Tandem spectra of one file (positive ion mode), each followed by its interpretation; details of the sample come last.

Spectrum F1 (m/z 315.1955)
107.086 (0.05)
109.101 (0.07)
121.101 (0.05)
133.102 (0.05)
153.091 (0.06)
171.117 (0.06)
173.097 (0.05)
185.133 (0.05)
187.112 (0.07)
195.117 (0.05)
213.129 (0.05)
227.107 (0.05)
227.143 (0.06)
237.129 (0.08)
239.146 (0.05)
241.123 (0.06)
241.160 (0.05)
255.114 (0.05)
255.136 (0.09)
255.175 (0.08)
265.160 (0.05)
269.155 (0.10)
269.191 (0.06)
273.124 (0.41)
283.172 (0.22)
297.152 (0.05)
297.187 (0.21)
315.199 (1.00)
Mass differences fit CH2O2 to 269.191, C2H4O2 to 255.175. Fragments with one fitting formula: 171.117 C13H15+, 153.091 C9H13O2+, 109.101 C8H13+. No formula scored well. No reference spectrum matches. Elutes at 15.4 min.

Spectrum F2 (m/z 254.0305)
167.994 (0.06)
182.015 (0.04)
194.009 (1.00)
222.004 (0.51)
Mass differences fit CH4O to 222.004, C2H4O2 to 194.009. Fragments: 222.004 C10H8NOS2+, 194.009 C9H8NS2+. [M+H]+ of C11H11NO2S2; best candidate, uncertain: methyl 2-(1,3-benzothiazol-2-ylsulfanyl)propanoate, COC(=O)C(C)Sc1nc2ccccc2s1. Class: Benzothiazoles. Confidence 0.50. Elutes at 16.4 min.
Possible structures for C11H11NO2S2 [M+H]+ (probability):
0.50 methyl 2-(1,3-benzothiazol-2-ylsulfanyl)propanoate, COC(=O)C(C)Sc1nc2ccccc2s1
0.50 something else

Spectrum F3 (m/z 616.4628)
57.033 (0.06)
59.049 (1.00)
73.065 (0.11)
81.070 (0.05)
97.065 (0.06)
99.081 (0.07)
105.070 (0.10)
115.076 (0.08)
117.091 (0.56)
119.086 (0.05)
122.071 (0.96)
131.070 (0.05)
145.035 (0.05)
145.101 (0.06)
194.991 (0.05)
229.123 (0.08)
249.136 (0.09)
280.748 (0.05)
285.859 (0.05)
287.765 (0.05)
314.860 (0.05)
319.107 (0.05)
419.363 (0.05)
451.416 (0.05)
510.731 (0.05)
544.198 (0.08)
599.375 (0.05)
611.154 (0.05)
Peaks explained: 117.091 C6H13O2+, 59.049 C3H7O+. Likely PPG (10), CC(O)COC(C)COC(C)COC(C)COC(C)COC(C)COC(C)COC(C)COC(C)COC(C)CO (C30H62O11, [M+NH4]+). Class: Organooxygen compounds. Confidence 0.83. Elutes at 15.5 min.
Possible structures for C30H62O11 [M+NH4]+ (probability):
0.83 PPG (10), CC(O)COC(C)COC(C)COC(C)COC(C)COC(C)COC(C)COC(C)COC(C)COC(C)CO
0.17 something else

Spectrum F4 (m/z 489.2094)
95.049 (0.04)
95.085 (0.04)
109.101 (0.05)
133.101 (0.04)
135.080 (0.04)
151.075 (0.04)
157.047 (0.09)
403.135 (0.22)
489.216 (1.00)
Candidate ion formulas, none certain: C24H34NaO9+ (score 0.64, explains 100%). Top candidate: [M+Na]+ of C24H34O9. Assuming C24H34NaO9+: main product ions: 403.135 C19H24NaO8+, 157.047 C5H10NaO4+, 109.101 C8H13+, 95.085 C7H11+. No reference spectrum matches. Elutes at 15.8 min.

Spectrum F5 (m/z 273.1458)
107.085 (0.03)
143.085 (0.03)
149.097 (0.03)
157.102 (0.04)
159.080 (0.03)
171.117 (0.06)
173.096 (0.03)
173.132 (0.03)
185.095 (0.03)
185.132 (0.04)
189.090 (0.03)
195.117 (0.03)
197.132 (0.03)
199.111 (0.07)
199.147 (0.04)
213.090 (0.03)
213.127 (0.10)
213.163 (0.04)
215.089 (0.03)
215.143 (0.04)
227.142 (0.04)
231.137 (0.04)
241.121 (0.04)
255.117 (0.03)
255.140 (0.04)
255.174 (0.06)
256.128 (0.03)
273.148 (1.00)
Fragments with one fitting formula: 173.132 C13H17+, 149.097 C10H13O+, 107.085 C8H11+. No formula scored well. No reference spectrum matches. Elutes at 15.7 min.

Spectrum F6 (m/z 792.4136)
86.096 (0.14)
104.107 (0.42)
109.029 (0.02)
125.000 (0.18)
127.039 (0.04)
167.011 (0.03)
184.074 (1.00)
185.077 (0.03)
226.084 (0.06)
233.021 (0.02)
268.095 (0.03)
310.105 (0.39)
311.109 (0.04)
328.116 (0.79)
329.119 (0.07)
Fragments with one fitting formula: 104.107 C5H14NO+, 86.096 C5H12N+. No formula scored well. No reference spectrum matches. Elutes at 15.4 min.

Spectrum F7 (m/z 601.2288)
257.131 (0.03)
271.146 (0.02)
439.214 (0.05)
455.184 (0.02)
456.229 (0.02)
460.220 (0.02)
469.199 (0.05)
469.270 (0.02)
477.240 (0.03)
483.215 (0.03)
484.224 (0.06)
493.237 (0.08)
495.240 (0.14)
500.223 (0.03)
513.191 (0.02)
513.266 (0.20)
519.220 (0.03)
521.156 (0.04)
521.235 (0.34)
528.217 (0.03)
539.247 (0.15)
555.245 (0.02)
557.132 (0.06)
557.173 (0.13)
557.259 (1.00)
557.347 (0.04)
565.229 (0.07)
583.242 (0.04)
Ion formula probably C32H33N4O8+. This scan alone may not settle the call. Some main peaks are unassigned, so the spectrum may be mixed. Elutes at 16.1 min.

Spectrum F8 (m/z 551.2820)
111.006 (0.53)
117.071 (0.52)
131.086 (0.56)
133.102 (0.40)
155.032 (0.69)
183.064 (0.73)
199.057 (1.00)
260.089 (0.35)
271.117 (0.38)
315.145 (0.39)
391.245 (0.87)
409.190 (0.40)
Likely formula C27H44O10 ([M+Na]+, ion C27H44NaO10+). This ion alone may not settle the call. Confidence 0.87. Elutes at 15.4 min.

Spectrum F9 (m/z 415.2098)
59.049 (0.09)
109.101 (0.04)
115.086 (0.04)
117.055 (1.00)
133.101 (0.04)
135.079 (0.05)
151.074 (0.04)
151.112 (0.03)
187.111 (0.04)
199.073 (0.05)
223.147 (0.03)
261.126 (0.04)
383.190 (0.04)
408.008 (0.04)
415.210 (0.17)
Fragments with one fitting formula: 117.055 C5H9O3+, 59.049 C3H7O+. No formula scored well. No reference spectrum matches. Elutes at 15.8 min.

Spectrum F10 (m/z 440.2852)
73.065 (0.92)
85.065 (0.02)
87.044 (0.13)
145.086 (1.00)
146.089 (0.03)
Assigned ions: 145.086 C7H13O3+, 87.044 C4H7O2+, 73.065 C4H9O+. Likely formula C20H38O9 ([M+NH4]+, ion C20H42NO9+). Confidence 0.79. Elutes at 15.5 min.

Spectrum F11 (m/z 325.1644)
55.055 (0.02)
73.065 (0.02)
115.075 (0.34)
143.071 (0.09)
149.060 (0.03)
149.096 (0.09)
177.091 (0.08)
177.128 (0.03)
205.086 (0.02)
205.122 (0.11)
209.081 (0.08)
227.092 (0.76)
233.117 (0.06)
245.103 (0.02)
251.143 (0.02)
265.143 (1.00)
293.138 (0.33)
Mass differences fit CH4O to 293.138, C2H4O2 to 265.143. Likely formula C17H24O6 ([M+H]+, ion C17H25O6+). Confidence 0.88. Elutes at 16.3 min.

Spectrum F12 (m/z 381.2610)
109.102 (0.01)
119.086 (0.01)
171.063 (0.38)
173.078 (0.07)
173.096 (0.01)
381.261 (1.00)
Assigned ions: 173.078 C6H14NaO4+, 171.063 C6H12NaO4+. Ion formula probably C20H38NaO5+. Confidence 0.65. Elutes at 16.4 min.

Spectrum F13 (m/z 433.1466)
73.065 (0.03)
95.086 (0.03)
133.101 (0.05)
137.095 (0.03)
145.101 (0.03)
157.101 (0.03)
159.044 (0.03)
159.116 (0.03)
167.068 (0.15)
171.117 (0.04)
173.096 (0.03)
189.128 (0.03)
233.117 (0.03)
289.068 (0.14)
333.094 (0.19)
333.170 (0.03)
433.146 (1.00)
Ion formula probably C20H26NaO9+. Confidence 0.83. Elutes at 15.6 min.

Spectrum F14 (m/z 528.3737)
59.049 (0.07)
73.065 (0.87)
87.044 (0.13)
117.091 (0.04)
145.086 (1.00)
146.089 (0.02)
Likely formula C25H50O10 ([M+NH4]+, ion C25H54NO10+). Confidence 0.84. Elutes at 15.5 min.

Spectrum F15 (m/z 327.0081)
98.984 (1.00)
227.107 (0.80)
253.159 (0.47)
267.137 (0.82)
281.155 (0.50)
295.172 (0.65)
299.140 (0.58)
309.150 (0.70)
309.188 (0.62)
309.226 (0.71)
Ion formula probably C9H19Cl3O4P+. This scan alone may not settle the call. Elutes at 15.3 min.

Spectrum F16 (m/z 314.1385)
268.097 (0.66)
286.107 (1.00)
Mass differences fit C2H4 to 286.107, C2H6O to 268.097. Likely Coumarin 314, CCOC(=O)c1cc2cc3c4c(c2oc1=O)CCCN4CCC3 (C18H19NO4, [M+H]+). Class: Coumarins and derivatives. Confidence 0.87. Elutes at 15.7 min.
Possible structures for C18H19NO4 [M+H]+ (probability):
0.87 Coumarin 314, CCOC(=O)c1cc2cc3c4c(c2oc1=O)CCCN4CCC3
0.13 something else

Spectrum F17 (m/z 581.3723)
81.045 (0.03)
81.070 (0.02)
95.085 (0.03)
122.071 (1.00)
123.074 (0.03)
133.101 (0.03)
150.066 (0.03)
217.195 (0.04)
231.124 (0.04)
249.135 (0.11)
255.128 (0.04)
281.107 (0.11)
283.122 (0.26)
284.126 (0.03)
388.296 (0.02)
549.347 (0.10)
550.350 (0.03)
Fragments with one fitting formula: 122.071 C6H8N3+. Candidate ion formulas, none certain: C30H53N4O5S+ (score 0.42, explains 93%). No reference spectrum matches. Elutes at 15.8 min.

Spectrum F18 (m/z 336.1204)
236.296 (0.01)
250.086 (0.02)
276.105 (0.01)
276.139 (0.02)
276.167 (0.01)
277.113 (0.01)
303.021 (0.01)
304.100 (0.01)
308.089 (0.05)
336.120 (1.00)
Mass differences fit C2H4 to 308.089. [M+Na]+ of C18H19NO4; best candidate, uncertain: Coumarin 314, CCOC(=O)c1cc2cc3c4c(c2oc1=O)CCCN4CCC3. Confidence 0.69. Elutes at 15.8 min.
Possible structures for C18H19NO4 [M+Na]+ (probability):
0.69 Coumarin 314, CCOC(=O)c1cc2cc3c4c(c2oc1=O)CCCN4CCC3
0.04 CCOC(=O)c1c(-c2ccccc2)c(C(C)=O)c(=O)n(C)c1C
0.04 diethyl 2-[(naphthalen-1-ylamino)methylidene]propanedioate, CCOC(=O)C(=CNc1cccc2ccccc12)C(=O)OCC
0.04 CCOC(=O)C1C2CCC(CC2=O)C12C(=O)Nc1ccccc12
0.03 ethyl 2-(2-ethoxycarbonylanilino)benzoate, CCOC(=O)c1ccccc1Nc1ccccc1C(=O)OCC
0.16 something else

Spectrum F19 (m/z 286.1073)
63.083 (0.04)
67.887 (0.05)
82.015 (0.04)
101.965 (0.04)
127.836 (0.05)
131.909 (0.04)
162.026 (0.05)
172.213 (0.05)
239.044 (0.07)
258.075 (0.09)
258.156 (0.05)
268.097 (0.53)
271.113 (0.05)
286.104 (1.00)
Mass differences fit H2O to 268.097. Likely Coumarin 343, O=C(O)c1cc2cc3c4c(c2oc1=O)CCCN4CCC3 (C16H15NO4, [M+H]+). Class: Coumarins and derivatives. This scan alone may not settle the call. Confidence 0.70. Elutes at 15.6 min.
Possible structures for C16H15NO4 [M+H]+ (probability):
0.70 Coumarin 343, O=C(O)c1cc2cc3c4c(c2oc1=O)CCCN4CCC3
0.04 O=C1c2cc3c(cc2C2=CC(O)CC4CCN1C24)OCO3
0.26 something else

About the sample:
Source given for the study: environmental samples
Mass spectrometer: Q Exactive
Preparation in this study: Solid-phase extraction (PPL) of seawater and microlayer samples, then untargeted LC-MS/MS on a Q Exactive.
Material: total organic matter
Setting: seaspray mesocosm
Extract: solid-phase extraction (PPL)
Title: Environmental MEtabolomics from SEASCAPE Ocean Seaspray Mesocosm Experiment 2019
